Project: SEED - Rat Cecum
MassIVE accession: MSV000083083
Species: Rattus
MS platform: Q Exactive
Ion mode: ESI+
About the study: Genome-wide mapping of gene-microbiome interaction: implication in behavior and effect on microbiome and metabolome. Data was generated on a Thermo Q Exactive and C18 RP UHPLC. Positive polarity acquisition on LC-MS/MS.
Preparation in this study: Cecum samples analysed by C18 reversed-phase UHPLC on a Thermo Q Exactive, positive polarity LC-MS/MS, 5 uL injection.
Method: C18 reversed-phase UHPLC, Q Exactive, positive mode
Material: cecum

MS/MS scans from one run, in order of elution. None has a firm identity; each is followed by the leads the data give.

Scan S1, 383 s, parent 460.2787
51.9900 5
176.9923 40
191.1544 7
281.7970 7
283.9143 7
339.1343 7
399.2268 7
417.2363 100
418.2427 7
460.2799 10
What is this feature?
Tentatively the lipid LPE O-16:1 (C21H44NO6P, [M+Na]+).
Fragment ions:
  176.9923 = C3H7NaO5P+
  399.2268 = C19H37NaO5P+ (loss of C2H7NO)
  417.2363 = C19H39NaO6P+ (loss of C2H5N)
  460.2799 = C21H44NNaO6P+ precursor

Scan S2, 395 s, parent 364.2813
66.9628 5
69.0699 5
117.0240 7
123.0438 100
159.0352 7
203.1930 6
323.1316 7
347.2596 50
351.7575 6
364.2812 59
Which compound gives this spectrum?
Tentative composition C20H39NNaO3+. Another ion of the same compound would help confirm this.
Fragment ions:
  69.0699 = C5H9+
  123.0438 = C7H7O2+
  364.2812 = C20H39NNaO3+ precursor

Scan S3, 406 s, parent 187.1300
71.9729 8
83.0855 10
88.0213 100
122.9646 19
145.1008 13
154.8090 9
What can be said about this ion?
No formula scored well. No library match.

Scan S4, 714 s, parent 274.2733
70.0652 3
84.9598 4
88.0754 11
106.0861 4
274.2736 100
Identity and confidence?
The ion is C16H36NO2+.
Ranked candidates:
  30% Palmitic acid, CCCCCCCCCCCCCCCC(=O)O as [M+NH4]+
  21% Lauryldiethanolamine, CCCCCCCCCCCCN(CCO)CCO as [M+H]+
  49% other
Fragment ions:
  70.0652 = C4H8N+
  88.0754 = C4H10NO+
  106.0861 = C4H12NO2+
  274.2736 = C16H36NO2+ precursor

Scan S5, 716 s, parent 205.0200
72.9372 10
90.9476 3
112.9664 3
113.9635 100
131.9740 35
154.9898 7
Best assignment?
Likely inorganic or metal-containing ion.
